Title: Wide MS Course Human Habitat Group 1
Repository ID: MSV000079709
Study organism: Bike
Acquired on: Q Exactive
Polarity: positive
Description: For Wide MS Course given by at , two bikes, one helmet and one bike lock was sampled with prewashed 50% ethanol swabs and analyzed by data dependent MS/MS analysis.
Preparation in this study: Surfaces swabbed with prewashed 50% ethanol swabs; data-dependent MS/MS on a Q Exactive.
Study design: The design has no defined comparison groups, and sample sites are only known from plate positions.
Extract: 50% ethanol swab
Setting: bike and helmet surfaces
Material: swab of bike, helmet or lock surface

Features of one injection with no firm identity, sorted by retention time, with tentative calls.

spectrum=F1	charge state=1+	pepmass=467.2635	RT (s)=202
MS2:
1. 467.2607: 100.0% precursor
2. 449.2521: 11.8% C23H38NaO7+ (H2O lost)
3. 409.2178: 9.9%
4. 351.1775: 13.3% C17H28NaO6+ (C6H12O2 lost)
5. 265.1408: 7.2% C13H22NaO4+
6. 251.1252: 9.8% C12H20NaO4+
7. 165.0925: 6.4%
8. 125.0978: 10.1%
9. 123.0822: 6.2%
10. 109.0651: 8.3% C7H9O+
11. 107.0859: 7.8% C8H11+
12. 99.0445: 12.8% C5H7O2+
13. 95.0506: 7.6%
14. 83.0498: 6.1% C5H7O+
$$$$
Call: Best ion formula, uncertain: C23H40NaO8+. This spectrum alone may not be enough to confirm it. (p = 0.55)

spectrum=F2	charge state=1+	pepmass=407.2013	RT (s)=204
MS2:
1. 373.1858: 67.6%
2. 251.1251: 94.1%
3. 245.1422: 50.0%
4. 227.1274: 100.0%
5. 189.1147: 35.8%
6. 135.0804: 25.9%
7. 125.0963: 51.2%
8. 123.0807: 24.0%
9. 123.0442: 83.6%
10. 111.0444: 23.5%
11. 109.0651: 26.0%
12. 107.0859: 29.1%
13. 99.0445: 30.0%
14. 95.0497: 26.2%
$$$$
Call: Fragments with one fitting formula: 123.0442 C7H7O2+, 111.0444 C6H7O2+, 109.0651 C7H9O+, 107.0859 C8H11+, 99.0445 C5H7O2+, 95.0497 C6H7O+.

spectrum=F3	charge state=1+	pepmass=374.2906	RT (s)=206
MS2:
1. 374.2899: 22.2% precursor
2. 312.2245: 27.7%
3. 311.2213: 100.0% C18H31O4+ (C2H9NO lost)
4. 294.2143: 21.4%
5. 293.2107: 78.8% C18H29O3+ (C2H11NO2 lost)
6. 275.2002: 30.6% C18H27O2+ (C2H13NO3 lost)
7. 211.1691: 93.1% C13H23O2+ (C7H17NO3 lost)
8. 193.1586: 54.8% C13H21O+ (C7H19NO4 lost)
9. 175.1481: 22.0% C13H19+ (C7H21NO5 lost)
10. 169.1222: 22.8% C10H17O2+
11. 155.1066: 31.1% C9H15O2+
12. 127.1118: 26.8% C8H15O+
13. 125.0962: 29.8%
14. 107.0859: 25.8% C8H11+
$$$$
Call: Best ion formula, uncertain: C20H40NO5+. This spectrum alone may not be enough to confirm it. (p = 0.61)

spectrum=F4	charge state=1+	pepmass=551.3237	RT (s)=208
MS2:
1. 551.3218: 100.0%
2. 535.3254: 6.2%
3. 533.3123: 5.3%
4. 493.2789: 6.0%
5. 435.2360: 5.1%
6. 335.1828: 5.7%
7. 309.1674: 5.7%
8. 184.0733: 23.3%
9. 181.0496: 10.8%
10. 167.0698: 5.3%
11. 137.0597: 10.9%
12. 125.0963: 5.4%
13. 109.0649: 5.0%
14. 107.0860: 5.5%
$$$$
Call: Neutral losses: H2O to 533.3123. Fragments with one fitting formula: 109.0649 C7H9O+, 107.0860 C8H11+.

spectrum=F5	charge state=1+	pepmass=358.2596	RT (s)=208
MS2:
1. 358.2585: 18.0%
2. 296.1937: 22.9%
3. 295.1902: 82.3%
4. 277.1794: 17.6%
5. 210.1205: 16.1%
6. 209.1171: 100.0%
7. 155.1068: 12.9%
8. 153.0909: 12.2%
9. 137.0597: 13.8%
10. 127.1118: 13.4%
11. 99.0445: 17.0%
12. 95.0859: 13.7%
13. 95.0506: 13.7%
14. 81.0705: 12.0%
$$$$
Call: Ranked ion formulas (unconfirmed): C19H36NO5+, score 0.38. Fragments with one fitting formula: 155.1068 C9H15O2+, 127.1118 C8H15O+, 99.0445 C5H7O2+, 95.0859 C7H11+, 81.0705 C6H9+.

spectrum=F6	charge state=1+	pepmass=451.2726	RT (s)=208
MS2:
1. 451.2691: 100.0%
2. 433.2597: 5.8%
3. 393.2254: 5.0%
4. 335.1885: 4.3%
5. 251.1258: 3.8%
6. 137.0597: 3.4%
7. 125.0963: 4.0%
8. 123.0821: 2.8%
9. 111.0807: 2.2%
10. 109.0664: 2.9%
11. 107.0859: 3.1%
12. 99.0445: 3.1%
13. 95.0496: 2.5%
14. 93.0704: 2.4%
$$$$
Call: Fragments with one fitting formula: 111.0807 C7H11O+, 107.0859 C8H11+, 99.0445 C5H7O2+, 95.0496 C6H7O+, 93.0704 C7H9+.

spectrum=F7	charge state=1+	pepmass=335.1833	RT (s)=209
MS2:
1. 335.1827: 100.0% precursor
2. 151.1118: 3.0% C10H15O+ (C7H13NaO4 lost)
3. 149.0961: 3.0% C10H13O+ (C7H15NaO4 lost)
4. 135.0806: 2.8%
5. 125.0962: 5.8%
6. 123.0805: 3.4%
7. 121.1014: 2.6%
8. 109.0650: 3.4% C7H9O+
9. 107.0859: 4.1% C8H11+
10. 99.0444: 3.3% C5H7O2+
11. 95.0860: 3.7% C7H11+
12. 93.0704: 3.0% C7H9+
13. 85.0653: 3.3% C5H9O+
14. 81.0705: 2.8% C6H9+
$$$$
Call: Best ion formula, uncertain: C17H28NaO5+. This ion alone may not settle the call. (p = 0.59)

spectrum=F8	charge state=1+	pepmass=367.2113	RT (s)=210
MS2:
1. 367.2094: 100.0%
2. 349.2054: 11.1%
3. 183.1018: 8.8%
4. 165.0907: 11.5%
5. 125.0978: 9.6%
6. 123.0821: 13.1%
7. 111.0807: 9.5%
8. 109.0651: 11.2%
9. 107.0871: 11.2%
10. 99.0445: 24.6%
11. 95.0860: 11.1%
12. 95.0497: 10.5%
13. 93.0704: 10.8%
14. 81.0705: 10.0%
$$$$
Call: Fragments with one fitting formula: 111.0807 C7H11O+, 109.0651 C7H9O+, 99.0445 C5H7O2+, 95.0860 C7H11+, 95.0497 C6H7O+, 93.0704 C7H9+, 81.0705 C6H9+.

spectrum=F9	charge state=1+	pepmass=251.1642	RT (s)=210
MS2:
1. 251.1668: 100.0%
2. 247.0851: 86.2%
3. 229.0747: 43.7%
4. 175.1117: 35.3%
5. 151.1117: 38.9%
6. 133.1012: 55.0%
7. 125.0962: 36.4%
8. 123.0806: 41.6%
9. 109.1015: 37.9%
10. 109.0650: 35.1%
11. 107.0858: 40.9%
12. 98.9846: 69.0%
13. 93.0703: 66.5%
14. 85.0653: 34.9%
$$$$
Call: Fragments with one fitting formula: 151.1117 C10H15O+, 133.1012 C10H13+, 109.1015 C8H13+, 109.0650 C7H9O+, 107.0858 C8H11+, 93.0703 C7H9+, 85.0653 C5H9O+.

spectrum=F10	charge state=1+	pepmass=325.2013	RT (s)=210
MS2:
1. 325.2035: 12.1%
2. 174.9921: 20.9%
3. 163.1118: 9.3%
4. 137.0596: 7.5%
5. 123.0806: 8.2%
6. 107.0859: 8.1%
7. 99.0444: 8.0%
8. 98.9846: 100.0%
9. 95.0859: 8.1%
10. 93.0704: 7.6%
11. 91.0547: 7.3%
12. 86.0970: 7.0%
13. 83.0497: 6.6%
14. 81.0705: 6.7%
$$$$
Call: Best ion formula, uncertain: C18H29O5+. This scan alone may not settle the call. Some main peaks are unassigned, so the spectrum may be mixed.

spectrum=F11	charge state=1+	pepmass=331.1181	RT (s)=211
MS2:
1. 331.1171: 100.0% precursor
2. 295.1906: 20.9%
3. 251.1639: 66.7%
4. 233.1534: 34.1%
5. 209.1169: 42.0%
6. 169.1223: 30.5%
7. 167.0703: 40.3% C9H11O3+ (C9H8O3 lost)
8. 151.1117: 27.6% C10H15O+ (C8H4O5 lost)
9. 149.0597: 24.3% C9H9O2+ (C9H10O4 lost)
10. 137.0597: 44.7% C8H9O2+ (C10H10O4 lost)
11. 133.1012: 17.5% C10H13+ (C8H6O6 lost)
12. 123.0807: 22.8%
13. 98.9846: 75.9%
14. 93.0704: 18.0% C7H9+
$$$$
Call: Ion formula C18H19O6+; adduct and structure open. This scan alone may not settle the call. (p = 0.91)

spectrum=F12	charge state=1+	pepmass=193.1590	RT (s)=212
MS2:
1. 193.1585: 21.2% precursor
2. 176.1514: 7.1%
3. 175.1480: 40.7% C13H19+ (H2O lost)
4. 161.0596: 9.6%
5. 136.1201: 12.4%
6. 135.1168: 100.0% C10H15+ (C3H6O lost)
7. 133.1012: 34.5% C10H13+ (C3H8O lost)
8. 133.0649: 6.1%
9. 119.0857: 18.1% C9H11+ (C4H10O lost)
10. 107.0858: 23.3% C8H11+ (C5H10O lost)
11. 105.0702: 10.7% C8H9+ (C5H12O lost)
12. 95.0859: 6.6% C7H11+ (C6H10O lost)
13. 93.0703: 16.1% C7H9+ (C6H12O lost)
14. 81.0704: 6.3% C6H9+ (C7H12O lost)
$$$$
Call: C13H21O+; most likely C13H20O as [M+H]+. No structure assigned. (p = 0.80).
Chance of each structure for C13H20O [M+H]+: Ionone, CC(=O)C=CC1C(C)=CCCC1(C)C: 0.05; 1-(3-methyl-6-prop-1-en-2-ylcyclohex-2-en-1-yl)propan-2-one, C=C(C)C1CCC(C)=CC1CC(C)=O: 0.05; pseudoionone, CC(=O)C=CC=C(C)CCC=C(C)C: 0.04; something else: 0.86

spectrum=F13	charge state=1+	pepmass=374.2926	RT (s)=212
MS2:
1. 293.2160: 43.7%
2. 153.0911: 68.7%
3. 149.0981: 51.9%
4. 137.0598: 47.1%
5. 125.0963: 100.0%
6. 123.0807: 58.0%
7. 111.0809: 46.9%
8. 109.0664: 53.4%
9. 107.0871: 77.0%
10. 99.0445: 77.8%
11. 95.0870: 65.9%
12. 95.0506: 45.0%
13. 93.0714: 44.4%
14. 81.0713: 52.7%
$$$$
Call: Fragments with one fitting formula: 111.0809 C7H11O+, 99.0445 C5H7O2+.

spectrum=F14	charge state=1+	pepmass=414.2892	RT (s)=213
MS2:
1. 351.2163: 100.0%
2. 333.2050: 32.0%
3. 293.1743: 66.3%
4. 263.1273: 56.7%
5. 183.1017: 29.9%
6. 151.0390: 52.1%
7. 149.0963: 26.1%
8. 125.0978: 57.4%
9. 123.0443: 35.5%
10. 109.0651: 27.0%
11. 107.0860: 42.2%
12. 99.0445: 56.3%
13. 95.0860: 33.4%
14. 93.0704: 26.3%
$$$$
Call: Fragments with one fitting formula: 149.0963 C10H13O+, 123.0443 C7H7O2+, 109.0651 C7H9O+, 107.0860 C8H11+, 99.0445 C5H7O2+, 95.0860 C7H11+, 93.0704 C7H9+.

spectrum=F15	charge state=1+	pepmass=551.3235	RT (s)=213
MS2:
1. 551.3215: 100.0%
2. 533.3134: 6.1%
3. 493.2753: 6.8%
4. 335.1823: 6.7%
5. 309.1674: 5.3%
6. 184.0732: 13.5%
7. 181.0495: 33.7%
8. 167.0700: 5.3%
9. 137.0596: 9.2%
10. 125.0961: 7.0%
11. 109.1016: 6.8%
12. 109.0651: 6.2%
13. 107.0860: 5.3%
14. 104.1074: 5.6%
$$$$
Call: Neutral losses: H2O to 533.3134. Fragments with one fitting formula: 109.1016 C8H13+, 109.0651 C7H9O+, 107.0860 C8H11+, 104.1074 C5H14NO+.

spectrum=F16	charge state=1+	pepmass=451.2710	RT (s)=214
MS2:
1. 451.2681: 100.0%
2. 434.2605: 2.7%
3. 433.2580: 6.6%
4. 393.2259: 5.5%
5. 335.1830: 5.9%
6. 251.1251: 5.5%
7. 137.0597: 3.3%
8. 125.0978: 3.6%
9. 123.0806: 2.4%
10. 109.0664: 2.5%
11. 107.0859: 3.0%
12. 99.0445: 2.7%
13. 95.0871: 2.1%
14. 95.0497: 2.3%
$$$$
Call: Fragments with one fitting formula: 107.0859 C8H11+, 99.0445 C5H7O2+, 95.0497 C6H7O+.

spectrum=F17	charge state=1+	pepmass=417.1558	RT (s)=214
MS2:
1. 417.1613: 16.3%
2. 387.1434: 8.5% C21H23O7+ (CH2O lost)
3. 383.2062: 8.5%
4. 233.0805: 9.2% C13H13O4+ (C9H12O4 lost)
5. 213.1119: 10.0% C11H17O4+
6. 191.0701: 27.9% C11H11O3+
7. 181.0494: 51.5% C9H9O4+
8. 173.0597: 20.4% C11H9O2+
9. 168.0736: 10.6%
10. 167.0702: 100.0% C9H11O3+
11. 125.0963: 9.1%
12. 123.0806: 9.4%
13. 99.0445: 40.6% C5H7O2+
14. 81.0705: 7.1% C6H9+
$$$$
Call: C22H25O8+; most likely C22H24O8 as [M+H]+. No structure assigned. (p = 0.80).
Chance of each structure: COc1cc(C2OCC3C(c4cc(OC)c5c(c4)OCO5)OCC23)cc(OC)c1O as [M+H]+: 0.07; COc1cc(C2OCC3C(c4cc(OC)c(O)c(OC)c4)OCC23)cc(C=O)c1O as [M+H]+: 0.04; Ciwujiatone, COc1cc(C(=O)C2COC(c3cc(OC)c(O)c(OC)c3)C2CO)cc(OC)c1O as [M+H-H2O]+: 0.04; 1-Acetoxypinoresinol, COc1cc(C2OCC3(OC(C)=O)C(c4ccc(O)c(OC)c4)OCC23)ccc1O as [M+H]+: 0.04; something else: 0.81

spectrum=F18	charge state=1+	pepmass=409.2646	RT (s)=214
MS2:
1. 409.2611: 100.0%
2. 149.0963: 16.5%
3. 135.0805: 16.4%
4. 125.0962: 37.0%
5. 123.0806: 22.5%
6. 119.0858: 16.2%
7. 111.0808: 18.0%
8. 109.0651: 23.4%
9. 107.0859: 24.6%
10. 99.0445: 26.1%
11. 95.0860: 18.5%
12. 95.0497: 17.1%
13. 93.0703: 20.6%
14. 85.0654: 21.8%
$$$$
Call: Fragments with one fitting formula: 149.0963 C10H13O+, 119.0858 C9H11+, 111.0808 C7H11O+, 109.0651 C7H9O+, 107.0859 C8H11+, 99.0445 C5H7O2+, 95.0860 C7H11+, 95.0497 C6H7O+, 93.0703 C7H9+, 85.0654 C5H9O+.

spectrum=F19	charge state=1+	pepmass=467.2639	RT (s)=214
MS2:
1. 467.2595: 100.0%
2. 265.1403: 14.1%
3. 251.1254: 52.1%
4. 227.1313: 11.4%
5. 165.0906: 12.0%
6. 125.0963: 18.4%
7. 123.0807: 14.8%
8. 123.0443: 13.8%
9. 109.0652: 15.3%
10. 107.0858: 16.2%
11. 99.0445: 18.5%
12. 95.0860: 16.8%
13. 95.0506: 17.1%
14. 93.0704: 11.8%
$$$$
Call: Fragments with one fitting formula: 123.0443 C7H7O2+, 109.0652 C7H9O+, 107.0858 C8H11+, 99.0445 C5H7O2+, 95.0860 C7H11+, 93.0704 C7H9+.

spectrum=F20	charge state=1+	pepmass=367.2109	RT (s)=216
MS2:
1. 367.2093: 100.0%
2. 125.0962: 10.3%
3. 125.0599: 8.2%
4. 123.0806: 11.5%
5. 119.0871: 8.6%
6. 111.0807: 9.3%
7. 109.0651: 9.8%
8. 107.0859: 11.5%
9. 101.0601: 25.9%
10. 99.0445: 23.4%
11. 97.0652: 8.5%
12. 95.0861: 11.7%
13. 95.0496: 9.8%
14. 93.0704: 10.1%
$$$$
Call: Ranked ion formulas (unconfirmed): C20H31O6+, score 0.63. Assuming C20H31O6+: fragments: 125.0599 C7H9O2+, 111.0807 C7H11O+, 109.0651 C7H9O+, 107.0859 C8H11+, 101.0601 C5H9O2+, 99.0445 C5H7O2+, 97.0652 C6H9O+, 95.0861 C7H11+, 95.0496 C6H7O+, 93.0704 C7H9+.

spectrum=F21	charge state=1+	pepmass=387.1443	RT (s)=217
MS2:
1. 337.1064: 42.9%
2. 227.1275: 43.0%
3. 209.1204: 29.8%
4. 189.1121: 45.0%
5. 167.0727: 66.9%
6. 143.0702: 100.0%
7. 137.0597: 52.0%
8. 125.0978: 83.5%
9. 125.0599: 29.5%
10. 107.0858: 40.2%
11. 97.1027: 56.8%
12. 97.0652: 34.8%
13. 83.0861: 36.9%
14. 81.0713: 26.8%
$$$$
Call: Fragments with one fitting formula: 143.0702 C7H11O3+, 125.0599 C7H9O2+, 107.0858 C8H11+, 97.0652 C6H9O+, 83.0861 C6H11+.

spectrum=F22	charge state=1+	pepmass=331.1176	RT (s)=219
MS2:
1. 331.1170: 100.0% precursor
2. 288.0991: 14.0% C16H16O5+•
3. 271.0959: 9.5% C16H15O4+ (C2H4O2 lost)
4. 211.0754: 14.1% C14H11O2+ (C4H8O4 lost)
5. 183.0802: 9.8% C13H11O+ (C5H8O5 lost)
6. 167.0702: 62.9% C9H11O3+ (C9H8O3 lost)
7. 149.0597: 18.4% C9H9O2+ (C9H10O4 lost)
8. 137.0597: 59.9% C8H9O2+ (C10H10O4 lost)
9. 125.0598: 9.8% C7H9O2+
10. 109.1016: 12.0% C8H13+
11. 98.9845: 69.0%
12. 95.0860: 9.5% C7H11+
13. 93.0703: 8.9% C7H9+
14. 81.0704: 9.8% C6H9+
$$$$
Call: Ion formula C18H19O6+; adduct and structure open. (p = 0.93)

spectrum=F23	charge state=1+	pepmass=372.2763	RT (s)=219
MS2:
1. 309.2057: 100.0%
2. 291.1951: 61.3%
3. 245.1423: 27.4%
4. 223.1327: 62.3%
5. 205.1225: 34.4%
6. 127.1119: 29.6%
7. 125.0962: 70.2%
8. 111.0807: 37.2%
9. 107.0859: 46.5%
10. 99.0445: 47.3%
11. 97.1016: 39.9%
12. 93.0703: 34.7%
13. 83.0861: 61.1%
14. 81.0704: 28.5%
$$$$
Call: Fragments with one fitting formula: 127.1119 C8H15O+, 111.0807 C7H11O+, 107.0859 C8H11+, 99.0445 C5H7O2+, 97.1016 C7H13+, 93.0703 C7H9+, 83.0861 C6H11+, 81.0704 C6H9+.

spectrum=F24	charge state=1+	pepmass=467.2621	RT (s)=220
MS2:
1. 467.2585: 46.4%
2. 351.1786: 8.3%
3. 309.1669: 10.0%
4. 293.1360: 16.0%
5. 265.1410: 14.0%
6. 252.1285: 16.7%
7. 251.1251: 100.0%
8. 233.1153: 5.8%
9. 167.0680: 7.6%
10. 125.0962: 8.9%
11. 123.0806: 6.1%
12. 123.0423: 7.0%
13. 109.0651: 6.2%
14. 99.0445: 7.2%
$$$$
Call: Ranked ion formulas (unconfirmed): C23H40NaO8+, score 0.15. Fragments with one fitting formula: 109.0651 C7H9O+, 99.0445 C5H7O2+.

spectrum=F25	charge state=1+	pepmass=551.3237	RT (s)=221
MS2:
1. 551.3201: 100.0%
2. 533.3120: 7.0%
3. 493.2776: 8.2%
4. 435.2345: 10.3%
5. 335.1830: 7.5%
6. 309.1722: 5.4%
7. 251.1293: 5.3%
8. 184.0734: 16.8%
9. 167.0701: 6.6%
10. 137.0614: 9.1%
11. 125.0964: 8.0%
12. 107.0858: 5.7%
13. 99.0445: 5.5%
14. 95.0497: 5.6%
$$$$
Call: Fragments with one fitting formula: 107.0858 C8H11+, 99.0445 C5H7O2+, 95.0497 C6H7O+.

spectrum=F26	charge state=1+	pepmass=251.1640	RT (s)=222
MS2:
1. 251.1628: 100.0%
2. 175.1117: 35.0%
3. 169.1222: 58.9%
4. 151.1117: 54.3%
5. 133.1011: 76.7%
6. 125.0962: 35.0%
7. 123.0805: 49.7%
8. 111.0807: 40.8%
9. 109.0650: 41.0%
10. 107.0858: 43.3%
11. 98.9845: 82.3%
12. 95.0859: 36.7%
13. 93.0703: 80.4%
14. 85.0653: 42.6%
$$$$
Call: Fragments with one fitting formula: 169.1222 C10H17O2+, 151.1117 C10H15O+, 133.1011 C10H13+, 111.0807 C7H11O+, 109.0650 C7H9O+, 107.0858 C8H11+, 95.0859 C7H11+, 93.0703 C7H9+, 85.0653 C5H9O+.

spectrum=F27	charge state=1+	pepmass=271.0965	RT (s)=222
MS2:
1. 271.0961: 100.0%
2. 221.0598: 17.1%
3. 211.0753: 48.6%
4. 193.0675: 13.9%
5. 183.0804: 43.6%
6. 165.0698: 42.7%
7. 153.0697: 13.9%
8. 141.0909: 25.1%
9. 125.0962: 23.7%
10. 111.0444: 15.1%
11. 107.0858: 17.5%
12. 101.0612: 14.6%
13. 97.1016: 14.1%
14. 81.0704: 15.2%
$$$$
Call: Neutral losses: C2H4O2 to 211.0753. Fragments with one fitting formula: 111.0444 C6H7O2+, 107.0858 C8H11+, 97.1016 C7H13+, 81.0704 C6H9+.

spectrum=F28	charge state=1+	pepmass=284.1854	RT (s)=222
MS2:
1. 253.0858: 100.0%
2. 225.0914: 43.1%
3. 163.1118: 27.8% C11H15O+ (C4H11NO3 lost)
4. 163.0755: 78.7%
5. 133.1013: 34.2% C10H13+ (C5H13NO4 lost)
6. 123.0806: 33.8%
7. 111.0809: 39.6% C7H11O+ (C8H15NO3 lost)
8. 109.0650: 36.0% C7H9O+ (C8H17NO3 lost)
9. 107.0858: 32.9% C8H11+ (C7H15NO4 lost)
10. 99.0445: 51.4% C5H7O2+ (C10H19NO2 lost)
11. 97.0652: 30.7% C6H9O+ (C9H17NO3 lost)
12. 95.0859: 49.3% C7H11+ (C8H15NO4 lost)
13. 93.0703: 31.0% C7H9+ (C8H17NO4 lost)
14. 81.0704: 43.8% C6H9+
$$$$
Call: C15H26NO4+; most likely C15H22O4 as [M+NH4]+. No structure assigned. (p = 0.89)

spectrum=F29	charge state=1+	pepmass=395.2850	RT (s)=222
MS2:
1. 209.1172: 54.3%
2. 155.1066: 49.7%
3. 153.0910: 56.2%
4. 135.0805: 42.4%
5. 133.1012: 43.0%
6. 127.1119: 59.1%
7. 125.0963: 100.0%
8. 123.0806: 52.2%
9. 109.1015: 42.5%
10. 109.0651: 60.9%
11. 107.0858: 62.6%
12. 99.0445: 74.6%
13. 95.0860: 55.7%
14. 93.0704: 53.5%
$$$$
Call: Fragments with one fitting formula: 155.1066 C9H15O2+, 133.1012 C10H13+, 127.1119 C8H15O+, 109.1015 C8H13+, 109.0651 C7H9O+, 107.0858 C8H11+, 99.0445 C5H7O2+, 95.0860 C7H11+, 93.0704 C7H9+.
